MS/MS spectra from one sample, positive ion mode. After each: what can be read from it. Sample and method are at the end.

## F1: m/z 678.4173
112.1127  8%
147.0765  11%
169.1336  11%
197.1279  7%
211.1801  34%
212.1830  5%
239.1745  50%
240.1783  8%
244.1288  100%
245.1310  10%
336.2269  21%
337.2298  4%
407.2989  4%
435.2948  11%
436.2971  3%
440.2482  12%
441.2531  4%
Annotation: Tentative composition C33H56N7O8+. RT 293 s.
Fragment ions: 112.1127 C7H14N+ | 147.0765 C5H11N2O3+ | 169.1336 C9H17N2O+ | 211.1801 C12H23N2O+

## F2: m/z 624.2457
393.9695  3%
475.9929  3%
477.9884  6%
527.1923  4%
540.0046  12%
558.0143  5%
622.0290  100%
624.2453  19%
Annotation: The ion is C29H39N5NaO7S+. This ion alone may not settle the call. Much of the strong signal is not assigned to this ion. RT 303 s.

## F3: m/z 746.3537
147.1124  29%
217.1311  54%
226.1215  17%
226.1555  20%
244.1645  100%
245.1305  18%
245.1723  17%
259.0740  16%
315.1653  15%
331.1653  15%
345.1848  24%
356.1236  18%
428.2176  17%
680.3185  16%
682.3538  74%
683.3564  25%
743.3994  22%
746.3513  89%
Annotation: Likely formula C35H51N7O9S ([M+H]+, ion C35H52N7O9S+). This scan alone may not settle the call. RT 236 s.
Structure candidates for C35H51N7O9S [M+H]+, most likely first: CS(=O)CCC(NC(=O)C1CCC(=O)N1)C(=O)N1CCCC1C(=O)NC(Cc1ccccc1)C(=O)N1CCCC1C(=O)NC(CCCCN)C(=O)O (in silico) (0.14) | something else (0.86)
Fragment ions: 147.1124 C6H15N2O2+ | 217.1311 C8H17N4O3+ | 226.1555 C11H20N3O2+ | 244.1645 C11H22N3O3+ | 245.1723 C9H21N6O2+ | 746.3513 C35H52N7O9S+ precursor

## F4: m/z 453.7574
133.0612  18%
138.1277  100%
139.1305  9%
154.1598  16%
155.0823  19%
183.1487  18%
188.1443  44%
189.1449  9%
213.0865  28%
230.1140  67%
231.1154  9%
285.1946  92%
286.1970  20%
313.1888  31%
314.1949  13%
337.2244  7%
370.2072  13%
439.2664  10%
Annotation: Fragments with one fitting formula: 154.1598 C10H20N+. No formula scored well. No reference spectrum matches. RT 318 s.

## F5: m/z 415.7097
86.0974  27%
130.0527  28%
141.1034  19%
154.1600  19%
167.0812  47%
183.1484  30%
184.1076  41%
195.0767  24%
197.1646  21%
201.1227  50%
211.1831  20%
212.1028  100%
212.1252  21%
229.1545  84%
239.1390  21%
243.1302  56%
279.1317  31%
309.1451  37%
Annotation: Fragments with one fitting formula: 154.1600 C10H20N+, 86.0974 C5H12N+. No formula scored well. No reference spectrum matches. RT 275 s.

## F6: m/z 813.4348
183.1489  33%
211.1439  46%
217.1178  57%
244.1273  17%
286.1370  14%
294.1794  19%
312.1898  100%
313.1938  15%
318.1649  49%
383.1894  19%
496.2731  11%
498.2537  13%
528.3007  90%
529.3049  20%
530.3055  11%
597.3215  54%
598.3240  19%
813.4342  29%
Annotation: Likely formula C36H60N8O13 ([M+H]+, ion C36H61N8O13+). RT 247 s.
Fragment ions: 183.1489 C10H19N2O+ | 813.4342 C36H61N8O13+ precursor

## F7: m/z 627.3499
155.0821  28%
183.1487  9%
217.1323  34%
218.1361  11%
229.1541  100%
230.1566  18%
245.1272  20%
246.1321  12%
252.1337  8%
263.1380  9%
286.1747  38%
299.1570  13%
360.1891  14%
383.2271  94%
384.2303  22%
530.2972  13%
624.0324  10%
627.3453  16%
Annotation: Tentatively Isoleucine, L-prolyl-phenylalanyl-prolylglycyl-prolyl-, CCC(C)C(NC(=O)C1CCCN1C(=O)CNC(=O)C1CCCN1C(=O)C(Cc1ccccc1)NC(=O)C1CCCN1)C(=O)O or a related isomer (C32H46N6O7, [M+H]+). Likely class: Polypeptides. RT 283 s.
Structure candidates for C32H46N6O7 [M+H]+, most likely first: Isoleucine, L-prolyl-phenylalanyl-prolylglycyl-prolyl-, CCC(C)C(NC(=O)C1CCCN1C(=O)CNC(=O)C1CCCN1C(=O)C(Cc1ccccc1)NC(=O)C1CCCN1)C(=O)O (0.69) | CC(C)CC(NC(=O)C1CCCN1C(=O)CNC(=O)C1CCCN1C(=O)C(Cc1ccccc1)NC(=O)C1CCCN1)C(=O)O (in silico) (0.03) | something else (0.28)
Fragment ions: 155.0821 C7H11N2O2+ | 183.1487 C10H19N2O+ | 229.1541 C11H21N2O3+ | 246.1321 C11H20NO5+ | 530.2972 C27H40N5O6+ (loss of C5H7NO) | 627.3453 C32H47N6O7+ precursor

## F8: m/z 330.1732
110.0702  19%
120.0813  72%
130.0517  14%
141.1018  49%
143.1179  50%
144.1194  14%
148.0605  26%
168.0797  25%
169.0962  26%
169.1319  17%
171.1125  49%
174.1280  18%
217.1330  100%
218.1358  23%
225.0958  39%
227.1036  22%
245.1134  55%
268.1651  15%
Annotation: No formula scored well. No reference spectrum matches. RT 256 s.

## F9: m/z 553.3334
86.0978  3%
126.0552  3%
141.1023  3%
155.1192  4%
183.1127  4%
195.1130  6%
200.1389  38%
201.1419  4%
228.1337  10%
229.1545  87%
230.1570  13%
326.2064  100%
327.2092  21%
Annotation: Tentatively CCC(C)C(NC(=O)C(N)CC(N)=O)C(=O)N1CCCC1C(=O)N1CCCC1C(=O)NC(CC(C)C)C(=O)O or a related isomer (C26H44N6O7, [M+H]+). Likely class: Polypeptides. RT 266 s.
Structure candidates for C26H44N6O7 [M+H]+, most likely first: CCC(C)C(NC(=O)C(N)CC(N)=O)C(=O)N1CCCC1C(=O)N1CCCC1C(=O)NC(CC(C)C)C(=O)O (0.30) | CCC(C)C(NC(=O)C1CCCN1C(=O)C1CCCN1C(=O)C(NC(=O)C(N)CC(N)=O)C(C)CC)C(=O)O (in silico) (0.10) | something else (0.60)
Fragment ions: 155.1192 C8H15N2O+ | 183.1127 C9H15N2O2+ | 195.1130 C10H15N2O2+ | 200.1389 C9H18N3O2+ | 229.1545 C11H21N2O3+

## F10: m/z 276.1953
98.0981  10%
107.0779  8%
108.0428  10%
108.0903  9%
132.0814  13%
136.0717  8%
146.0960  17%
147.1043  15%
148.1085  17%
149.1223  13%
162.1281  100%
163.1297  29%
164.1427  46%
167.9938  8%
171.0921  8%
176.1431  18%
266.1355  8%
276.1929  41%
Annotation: Tentative composition C17H26NO2+. RT 315 s.
Fragment ions: 98.0981 C6H12N+ | 132.0814 C9H10N+ | 146.0960 C10H12N+ | 162.1281 C11H16N+ | 164.1427 C11H18N+ | 176.1431 C12H18N+

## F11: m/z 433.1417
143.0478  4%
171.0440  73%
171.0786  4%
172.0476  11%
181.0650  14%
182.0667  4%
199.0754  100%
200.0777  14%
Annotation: [M+H]+ of C21H24N2O6S, probably CCOc1ccc2ccccc2c1C(=O)NC(C(=O)O)C1NC(C(=O)O)C(C)(C)S1. RT 324 s.
Structure candidates for C21H24N2O6S [M+H]+, most likely first: CCOc1ccc2ccccc2c1C(=O)NC(C(=O)O)C1NC(C(=O)O)C(C)(C)S1 (0.70) | something else (0.30)
Fragment ions: 171.0786 C7H11N2O3+

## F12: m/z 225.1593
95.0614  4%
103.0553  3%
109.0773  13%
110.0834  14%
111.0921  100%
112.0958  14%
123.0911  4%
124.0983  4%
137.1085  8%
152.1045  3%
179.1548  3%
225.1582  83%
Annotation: The ion is C12H21N2O2+. This scan alone may not settle the call. RT 236 s.
Fragment ions: 95.0614 C5H7N2+ | 109.0773 C6H9N2+ | 111.0921 C6H11N2+ | 123.0911 C7H11N2+ | 137.1085 C8H13N2+ (loss of C4H8O2) | 225.1582 C12H21N2O2+ precursor

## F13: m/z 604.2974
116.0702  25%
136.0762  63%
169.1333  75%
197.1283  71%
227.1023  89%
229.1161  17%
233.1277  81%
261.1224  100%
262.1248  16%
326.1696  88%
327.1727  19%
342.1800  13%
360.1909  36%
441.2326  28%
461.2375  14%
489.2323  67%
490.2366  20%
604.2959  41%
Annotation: Likely beta-casochemotide-1, CC(C)C(NC(=O)C1CCCN1C(=O)C(N)Cc1ccc(O)cc1)C(=O)NC(CCC(=O)O)C(=O)N1CCCC1C(=O)O or a close isomer (C29H41N5O9, [M+H]+). Likely class: Polypeptides. RT 233 s.
Structure candidates for C29H41N5O9 [M+H]+, most likely first: beta-casochemotide-1, CC(C)C(NC(=O)C1CCCN1C(=O)C(N)Cc1ccc(O)cc1)C(=O)NC(CCC(=O)O)C(=O)N1CCCC1C(=O)O (0.74) | something else (0.26)
Fragment ions: 116.0702 C5H10NO2+ | 136.0762 C8H10NO+ | 169.1333 C9H17N2O+ | 197.1283 C10H17N2O2+ | 227.1023 C10H15N2O4+ | 229.1161 C5H17N4O6+ | 461.2375 C23H33N4O6+ | 489.2323 C24H33N4O7+ | 604.2959 C29H42N5O9+ precursor

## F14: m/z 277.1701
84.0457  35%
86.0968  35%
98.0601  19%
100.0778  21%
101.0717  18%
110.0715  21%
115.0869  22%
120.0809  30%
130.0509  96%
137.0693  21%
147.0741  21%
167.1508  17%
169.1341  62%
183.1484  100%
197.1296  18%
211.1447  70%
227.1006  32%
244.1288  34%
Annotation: Fragments with one fitting formula: 115.0869 C5H11N2O+, 101.0717 C4H9N2O+, 100.0778 C5H10NO+, 86.0968 C5H12N+, 84.0457 C4H6NO+. No formula scored well. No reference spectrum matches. RT 232 s.

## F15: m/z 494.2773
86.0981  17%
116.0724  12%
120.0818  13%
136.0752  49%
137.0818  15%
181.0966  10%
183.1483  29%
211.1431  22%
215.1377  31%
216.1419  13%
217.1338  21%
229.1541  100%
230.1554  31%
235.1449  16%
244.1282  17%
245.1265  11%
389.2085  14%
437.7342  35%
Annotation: Fragments with one fitting formula: 116.0724 C5H10NO2+, 86.0981 C5H12N+. No formula scored well. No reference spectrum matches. RT 277 s.

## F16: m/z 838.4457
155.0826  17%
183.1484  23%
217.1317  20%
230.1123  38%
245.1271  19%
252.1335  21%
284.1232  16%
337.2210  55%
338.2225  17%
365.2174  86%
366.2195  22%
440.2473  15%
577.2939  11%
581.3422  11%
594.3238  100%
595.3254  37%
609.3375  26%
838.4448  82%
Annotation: Tentatively CCC(C)C(NC(=O)C1CCCN1C(=O)CNC(=O)C1CCCN1C(=O)C(Cc1ccccc1)NC(=O)C1CCCN1)C(=O)N1CCCC1C(=O)NC(CC(N)=O)C(=O)O or a related isomer (C41H59N9O10, [M+H]+). Likely class: Peptidomimetics. RT 273 s.
Structure candidates for C41H59N9O10 [M+H]+, most likely first: CCC(C)C(NC(=O)C1CCCN1C(=O)CNC(=O)C1CCCN1C(=O)C(Cc1ccccc1)NC(=O)C1CCCN1)C(=O)N1CCCC1C(=O)NC(CC(N)=O)C(=O)O (0.51) | CC(C)CC(NC(=O)C1CCCN1C(=O)CNC(=O)C1CCCN1C(=O)C(Cc1ccccc1)NC(=O)C1CCCN1)C(=O)N1CCCC1C(=O)NC(CC(N)=O)C(=O)O (in silico) (0.05) | something else (0.44)
Fragment ions: 155.0826 C7H11N2O2+ | 838.4448 C41H60N9O10+ precursor

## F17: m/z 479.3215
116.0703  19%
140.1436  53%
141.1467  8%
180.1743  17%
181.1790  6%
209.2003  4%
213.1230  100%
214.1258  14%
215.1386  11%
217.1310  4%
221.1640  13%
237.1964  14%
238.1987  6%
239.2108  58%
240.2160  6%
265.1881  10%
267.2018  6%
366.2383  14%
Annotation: Likely formula C25H42N4O5 ([M+H]+, ion C25H43N4O5+). RT 324 s.
Fragment ions: 116.0703 C5H10NO2+ | 140.1436 C9H18N+ | 180.1743 C12H22N+ | 209.2003 C13H25N2+ | 213.1230 C10H17N2O3+ | 215.1386 C10H19N2O3+ | 217.1310 C8H17N4O3+ | 237.1964 C14H25N2O+ | 239.2108 C14H27N2O+ | 265.1881 C10H25N4O4+ | 267.2018 C10H27N4O4+ | 366.2383 C19H32N3O4+

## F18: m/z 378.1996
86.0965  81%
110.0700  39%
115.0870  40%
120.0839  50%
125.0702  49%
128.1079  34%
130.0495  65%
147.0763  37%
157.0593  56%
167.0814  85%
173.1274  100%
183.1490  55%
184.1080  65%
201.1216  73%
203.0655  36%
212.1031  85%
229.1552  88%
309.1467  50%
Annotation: Fragments with one fitting formula: 115.0870 C5H11N2O+, 86.0965 C5H12N+. No formula scored well. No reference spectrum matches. RT 264 s.

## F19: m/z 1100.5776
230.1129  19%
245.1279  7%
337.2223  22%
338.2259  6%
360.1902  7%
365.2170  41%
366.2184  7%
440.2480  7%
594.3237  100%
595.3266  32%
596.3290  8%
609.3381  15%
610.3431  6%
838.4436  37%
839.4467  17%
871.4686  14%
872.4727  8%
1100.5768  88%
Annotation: The ion is C55H78N11O13+. Likely class: Carboxylic acids and derivatives. RT 297 s.

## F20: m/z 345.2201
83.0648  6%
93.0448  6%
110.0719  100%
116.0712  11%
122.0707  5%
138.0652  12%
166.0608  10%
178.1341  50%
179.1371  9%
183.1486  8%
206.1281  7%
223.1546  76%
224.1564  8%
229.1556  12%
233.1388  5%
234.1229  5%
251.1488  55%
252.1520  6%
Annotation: Reads as magnesium adduct ion (MgC13H34N2O5Na+). RT 289 s.

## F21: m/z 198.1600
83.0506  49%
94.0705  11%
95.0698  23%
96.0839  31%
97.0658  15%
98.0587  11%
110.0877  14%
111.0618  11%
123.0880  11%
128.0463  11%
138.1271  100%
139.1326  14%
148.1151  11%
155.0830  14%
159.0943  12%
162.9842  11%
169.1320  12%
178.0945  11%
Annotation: No formula scored well. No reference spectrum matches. RT 242 s.

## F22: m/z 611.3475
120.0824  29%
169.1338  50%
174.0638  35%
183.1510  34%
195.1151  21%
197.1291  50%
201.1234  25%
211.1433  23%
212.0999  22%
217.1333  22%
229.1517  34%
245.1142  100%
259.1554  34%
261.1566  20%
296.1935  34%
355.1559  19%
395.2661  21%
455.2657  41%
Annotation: No formula scored well. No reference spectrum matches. RT 319 s.

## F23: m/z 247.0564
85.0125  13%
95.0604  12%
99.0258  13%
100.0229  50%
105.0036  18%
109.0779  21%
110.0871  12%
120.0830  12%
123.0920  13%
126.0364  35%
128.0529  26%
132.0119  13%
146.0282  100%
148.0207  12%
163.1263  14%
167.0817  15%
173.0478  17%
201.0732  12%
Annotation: Fragments with one fitting formula: 109.0779 C6H9N2+. Formula candidates: C9H15N2O2S2+ 0.13. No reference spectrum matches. RT 238 s.

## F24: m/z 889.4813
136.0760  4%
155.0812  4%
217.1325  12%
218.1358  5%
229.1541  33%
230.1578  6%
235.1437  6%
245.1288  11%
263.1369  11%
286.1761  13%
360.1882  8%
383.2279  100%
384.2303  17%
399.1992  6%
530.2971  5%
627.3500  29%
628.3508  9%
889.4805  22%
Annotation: Tentatively CCC(C)C(NC(=O)C1CCCN1C(=O)CNC(=O)C1CCCN1C(=O)C(Cc1ccccc1)NC(=O)C1CCCN1C(=O)C(Cc1ccc(O)cc1)NC(=O)C(N)C(C)C)C(=O)O or a related isomer (C46H64N8O10, [M+H]+). Likely class: Carboxylic acids and derivatives. RT 311 s.
Structure candidates for C46H64N8O10 [M+H]+, most likely first: CCC(C)C(NC(=O)C1CCCN1C(=O)CNC(=O)C1CCCN1C(=O)C(Cc1ccccc1)NC(=O)C1CCCN1C(=O)C(Cc1ccc(O)cc1)NC(=O)C(N)C(C)C)C(=O)O (0.38) | something else (0.62)

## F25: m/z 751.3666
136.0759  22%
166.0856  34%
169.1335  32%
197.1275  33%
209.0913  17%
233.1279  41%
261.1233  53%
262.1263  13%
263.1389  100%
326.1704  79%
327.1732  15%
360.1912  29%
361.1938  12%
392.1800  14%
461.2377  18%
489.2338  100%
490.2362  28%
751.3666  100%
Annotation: Likely CC(C)C(NC(=O)C1CCCN1C(=O)C(N)Cc1ccc(O)cc1)C(=O)NC(CCC(=O)O)C(=O)N1CCCC1C(=O)NC(Cc1ccccc1)C(=O)O or a close isomer (C38H50N6O10, [M+H]+). Likely class: Carboxylic acids and derivatives. RT 278 s.
Structure candidates for C38H50N6O10 [M+H]+, most likely first: CC(C)C(NC(=O)C1CCCN1C(=O)C(N)Cc1ccc(O)cc1)C(=O)NC(CCC(=O)O)C(=O)N1CCCC1C(=O)NC(Cc1ccccc1)C(=O)O (0.78) | something else (0.22)
Fragment ions: 136.0759 C8H10NO+ | 169.1335 C9H17N2O+ | 751.3666 C38H51N6O10+ precursor

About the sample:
Mass spectrometer: maxis
Preparation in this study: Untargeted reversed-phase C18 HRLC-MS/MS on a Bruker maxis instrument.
Run type: medium control
Medium: RPMI
Project: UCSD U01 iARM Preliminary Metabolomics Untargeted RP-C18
